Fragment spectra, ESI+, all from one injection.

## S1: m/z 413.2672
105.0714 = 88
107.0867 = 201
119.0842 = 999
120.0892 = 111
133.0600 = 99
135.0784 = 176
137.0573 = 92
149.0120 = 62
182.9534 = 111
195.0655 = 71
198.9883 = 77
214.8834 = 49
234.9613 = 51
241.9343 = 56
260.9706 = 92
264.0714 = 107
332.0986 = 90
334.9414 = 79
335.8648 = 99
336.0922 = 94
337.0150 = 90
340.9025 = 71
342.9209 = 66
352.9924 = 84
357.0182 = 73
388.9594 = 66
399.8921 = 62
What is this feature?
Ion formula probably C24H38NaO4+. A better scan would help confirm this. Elutes at 5.5 min.

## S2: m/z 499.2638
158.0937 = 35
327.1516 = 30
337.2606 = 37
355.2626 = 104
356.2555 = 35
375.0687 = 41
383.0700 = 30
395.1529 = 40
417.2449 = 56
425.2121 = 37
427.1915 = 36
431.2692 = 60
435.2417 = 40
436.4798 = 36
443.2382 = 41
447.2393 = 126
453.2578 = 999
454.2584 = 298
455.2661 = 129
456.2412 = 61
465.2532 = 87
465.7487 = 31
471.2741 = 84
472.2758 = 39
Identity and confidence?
Ion formula probably C27H40NaO7+. A better scan would help confirm this. Elutes at 4.9 min.

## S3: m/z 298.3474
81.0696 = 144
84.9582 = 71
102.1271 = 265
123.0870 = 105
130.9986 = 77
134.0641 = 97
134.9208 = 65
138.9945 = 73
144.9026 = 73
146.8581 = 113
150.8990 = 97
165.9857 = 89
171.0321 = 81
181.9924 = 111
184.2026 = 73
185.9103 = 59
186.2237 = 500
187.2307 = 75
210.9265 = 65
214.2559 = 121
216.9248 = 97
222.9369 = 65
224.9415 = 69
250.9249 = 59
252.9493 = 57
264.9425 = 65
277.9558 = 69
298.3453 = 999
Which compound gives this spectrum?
Ion formula probably C20H44N+. Elutes at 5.8 min.

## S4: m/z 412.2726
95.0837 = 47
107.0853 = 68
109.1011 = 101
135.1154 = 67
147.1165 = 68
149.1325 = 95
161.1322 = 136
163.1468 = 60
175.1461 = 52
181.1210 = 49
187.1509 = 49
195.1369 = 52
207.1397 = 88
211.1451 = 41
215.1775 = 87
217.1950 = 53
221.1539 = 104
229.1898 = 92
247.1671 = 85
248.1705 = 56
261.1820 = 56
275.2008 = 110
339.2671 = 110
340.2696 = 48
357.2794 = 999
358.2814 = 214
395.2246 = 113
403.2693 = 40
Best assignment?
Low-mass fragments fit 161.1322 C12H17+, 149.1325 C11H17+, 147.1165 C11H15+, 109.1011 C8H13+, 107.0853 C8H11+. No confident formula. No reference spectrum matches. Elutes at 5.9 min.

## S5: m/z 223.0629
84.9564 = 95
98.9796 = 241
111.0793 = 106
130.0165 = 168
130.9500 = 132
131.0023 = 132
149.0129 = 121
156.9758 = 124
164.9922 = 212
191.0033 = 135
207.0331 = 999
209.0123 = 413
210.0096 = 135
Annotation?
Ion formula probably C9H19S3+. A better scan would help confirm this. Some main peaks are unassigned, so the spectrum may be mixed. Elutes at 4.5 min.

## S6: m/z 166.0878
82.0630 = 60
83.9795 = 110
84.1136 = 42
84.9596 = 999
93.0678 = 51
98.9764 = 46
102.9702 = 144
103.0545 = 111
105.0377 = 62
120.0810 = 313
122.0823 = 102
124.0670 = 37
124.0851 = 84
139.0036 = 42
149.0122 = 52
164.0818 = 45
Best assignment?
Low-mass fragments fit 120.0810 C8H10N+, 103.0545 C8H7+. No confident formula. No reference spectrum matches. Elutes at 5.4 min.

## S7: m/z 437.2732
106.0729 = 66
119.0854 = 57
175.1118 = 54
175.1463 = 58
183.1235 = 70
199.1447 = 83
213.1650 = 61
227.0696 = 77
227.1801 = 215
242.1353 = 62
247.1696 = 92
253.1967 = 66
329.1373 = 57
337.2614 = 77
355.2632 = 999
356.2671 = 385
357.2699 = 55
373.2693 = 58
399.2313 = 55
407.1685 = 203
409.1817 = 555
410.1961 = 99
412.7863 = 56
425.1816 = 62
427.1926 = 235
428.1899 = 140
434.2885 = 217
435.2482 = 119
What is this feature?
Ion formula probably C25H41O4S+. A better scan would help confirm this. Some main peaks are unassigned, so the spectrum may be mixed. Elutes at 4.9 min.

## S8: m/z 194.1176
90.9035 = 32
91.0579 = 40
97.9918 = 85
99.0001 = 40
102.0335 = 40 [C7H4N+ (C4H12O2 lost)]
103.0529 = 31
107.0496 = 576 [C7H7O+ (C4H9NO lost)]
108.0548 = 114
110.0947 = 67
118.9698 = 57
131.9480 = 42
135.0440 = 999 [C8H7O2+ (C3H9N lost)]
135.0896 = 49
148.1149 = 45
165.0937 = 41
167.0712 = 39
168.9863 = 53
172.9713 = 59
What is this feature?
Composition C11H16NO2+; not identified further. A better scan would help confirm this. (p = 0.98). Elutes at 5.7 min.
Ranked candidates for C11H16NO2 [M]+: 24% (4-carboxyphenyl)methyl-trimethylazanium, C[N+](C)(C)Cc1ccc(C(=O)O)cc1; 76% none of these

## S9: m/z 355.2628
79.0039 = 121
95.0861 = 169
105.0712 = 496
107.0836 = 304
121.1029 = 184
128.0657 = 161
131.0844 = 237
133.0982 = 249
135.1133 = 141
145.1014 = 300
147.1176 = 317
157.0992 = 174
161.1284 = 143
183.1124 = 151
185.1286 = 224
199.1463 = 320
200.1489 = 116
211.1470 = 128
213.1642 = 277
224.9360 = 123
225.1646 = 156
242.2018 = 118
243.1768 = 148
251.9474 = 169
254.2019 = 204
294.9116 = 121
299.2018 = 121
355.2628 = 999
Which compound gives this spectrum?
Ion formula probably C24H35O2+. Elutes at 4.8 min.

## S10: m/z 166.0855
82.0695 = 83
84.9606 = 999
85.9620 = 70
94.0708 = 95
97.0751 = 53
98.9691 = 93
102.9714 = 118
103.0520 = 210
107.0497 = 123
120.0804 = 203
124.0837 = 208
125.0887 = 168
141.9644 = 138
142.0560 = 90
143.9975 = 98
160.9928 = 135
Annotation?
Ion formula probably C9H12NO2+. A better scan would help confirm this. Some main peaks are unassigned, so the spectrum may be mixed. Elutes at 4.8 min.

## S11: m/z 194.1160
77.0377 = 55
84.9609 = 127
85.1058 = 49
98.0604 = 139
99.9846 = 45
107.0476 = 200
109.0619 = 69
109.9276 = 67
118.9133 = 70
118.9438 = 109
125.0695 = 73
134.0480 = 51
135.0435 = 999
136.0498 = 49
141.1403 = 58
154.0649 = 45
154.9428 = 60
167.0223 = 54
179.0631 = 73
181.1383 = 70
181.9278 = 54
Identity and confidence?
Neutral losses: C3H9N to 135.0435. Low-mass fragments fit 98.0604 C5H8NO+, 77.0377 C6H5+. No confident formula. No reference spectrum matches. Elutes at 5.0 min.

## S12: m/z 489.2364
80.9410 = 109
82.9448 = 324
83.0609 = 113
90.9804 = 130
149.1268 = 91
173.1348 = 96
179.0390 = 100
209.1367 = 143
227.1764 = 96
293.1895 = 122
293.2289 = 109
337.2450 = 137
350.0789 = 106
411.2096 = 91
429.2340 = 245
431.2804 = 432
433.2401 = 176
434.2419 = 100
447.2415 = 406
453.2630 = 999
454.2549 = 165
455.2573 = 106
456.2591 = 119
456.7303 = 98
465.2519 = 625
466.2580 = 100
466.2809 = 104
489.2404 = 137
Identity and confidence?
Low-mass fragments fit 83.0609 C4H7N2+. No confident formula. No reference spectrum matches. Elutes at 5.0 min.

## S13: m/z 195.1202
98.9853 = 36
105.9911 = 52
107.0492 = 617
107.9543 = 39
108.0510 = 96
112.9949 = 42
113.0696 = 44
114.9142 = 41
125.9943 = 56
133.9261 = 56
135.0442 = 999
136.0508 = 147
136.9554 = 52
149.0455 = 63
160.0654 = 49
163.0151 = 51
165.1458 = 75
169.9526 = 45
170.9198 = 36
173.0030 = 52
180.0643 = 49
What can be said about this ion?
Composition C11H16NO2+; not identified further. What was isolated is the M+1 isotope of that ion. (p = 0.91). Elutes at 4.6 min.

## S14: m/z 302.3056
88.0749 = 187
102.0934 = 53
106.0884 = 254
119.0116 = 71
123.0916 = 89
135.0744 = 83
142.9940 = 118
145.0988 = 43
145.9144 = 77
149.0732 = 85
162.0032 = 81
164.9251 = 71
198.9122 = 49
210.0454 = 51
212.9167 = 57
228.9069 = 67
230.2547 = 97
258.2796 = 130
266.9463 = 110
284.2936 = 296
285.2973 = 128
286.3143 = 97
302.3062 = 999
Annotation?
Composition C18H40NO2+; not identified further. Elutes at 5.1 min.

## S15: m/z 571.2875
131.0056 = 94
171.0255 = 85
206.9320 = 99
222.9372 = 85
232.9034 = 97
234.9861 = 77
243.8882 = 85
259.2108 = 89
329.0064 = 75
356.8247 = 75
358.9872 = 117
366.9064 = 72
387.0773 = 62
398.8498 = 72
412.8679 = 62
432.1121 = 87
432.8678 = 89
436.2334 = 82
437.1962 = 999 [C26H29O6+ (C6H14O3 lost)]
438.2080 = 326
439.1890 = 85 [C29H27O4+ (C3H16O5 lost)]
456.9602 = 94
464.8109 = 99
473.8770 = 65
479.0690 = 171
499.0249 = 75
511.1168 = 107
521.0297 = 80
Best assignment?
Ion formula probably C32H43O9+. A better scan would help confirm this. (p = 0.70). Elutes at 5.5 min.

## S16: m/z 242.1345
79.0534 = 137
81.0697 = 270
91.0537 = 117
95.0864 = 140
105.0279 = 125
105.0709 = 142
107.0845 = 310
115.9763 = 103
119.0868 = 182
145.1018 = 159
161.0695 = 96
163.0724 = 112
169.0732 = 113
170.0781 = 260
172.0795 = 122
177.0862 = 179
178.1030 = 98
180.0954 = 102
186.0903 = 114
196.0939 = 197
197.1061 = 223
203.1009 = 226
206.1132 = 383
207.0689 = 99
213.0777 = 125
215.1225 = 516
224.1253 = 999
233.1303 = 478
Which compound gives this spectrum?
Neutral losses: HCN to 215.1225, 2 H2O to 206.1132. Low-mass fragments fit 95.0864 C7H11+. No confident formula. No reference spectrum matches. Elutes at 4.9 min.

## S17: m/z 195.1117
79.0539 = 55 [C6H7+ (C4H8N2O2 lost)]
95.0436 = 40
107.0501 = 428
108.0516 = 49
108.0923 = 96
115.0070 = 46
124.1127 = 57 [C8H14N+ (C2HNO2 lost)]
126.0403 = 43
135.0439 = 999 [C8H7O2+ (C2H8N2 lost)]
136.0450 = 125
136.0935 = 53
136.1120 = 53 [C9H14N+ (CHNO2 lost)]
153.1369 = 135
154.9393 = 60
166.8648 = 46
169.1334 = 53
172.9610 = 70
174.9771 = 75
Which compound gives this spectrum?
Composition C10H15N2O2+; not identified further. A better scan would help confirm this. (p = 0.92). Elutes at 5.6 min.

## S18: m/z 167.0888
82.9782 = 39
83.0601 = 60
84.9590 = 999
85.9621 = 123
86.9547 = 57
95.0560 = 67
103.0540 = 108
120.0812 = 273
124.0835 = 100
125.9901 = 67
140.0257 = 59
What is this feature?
Ion formula probably C9H12NO2+. What was isolated is the M+1 isotope of that ion. Elutes at 5.4 min.

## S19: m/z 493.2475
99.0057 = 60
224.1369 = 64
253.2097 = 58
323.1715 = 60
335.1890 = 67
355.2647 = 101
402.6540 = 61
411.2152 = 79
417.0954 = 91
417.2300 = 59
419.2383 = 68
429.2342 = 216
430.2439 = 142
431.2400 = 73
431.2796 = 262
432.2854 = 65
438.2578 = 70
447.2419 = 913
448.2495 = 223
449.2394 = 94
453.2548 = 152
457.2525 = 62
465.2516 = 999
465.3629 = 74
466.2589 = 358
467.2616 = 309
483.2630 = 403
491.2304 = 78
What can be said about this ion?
Ion formula probably C27H33N4O5+. A better scan would help confirm this. Elutes at 4.9 min.

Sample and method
MS platform: maXis
Study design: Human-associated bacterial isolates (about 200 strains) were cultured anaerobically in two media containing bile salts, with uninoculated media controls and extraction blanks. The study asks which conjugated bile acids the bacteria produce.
Sample metadata: extract: methanol; time: 72 h anaerobic incubation; method: polar C18 reverse phase, positive ESI, maXis Q-ToF; run type: medium control
Project: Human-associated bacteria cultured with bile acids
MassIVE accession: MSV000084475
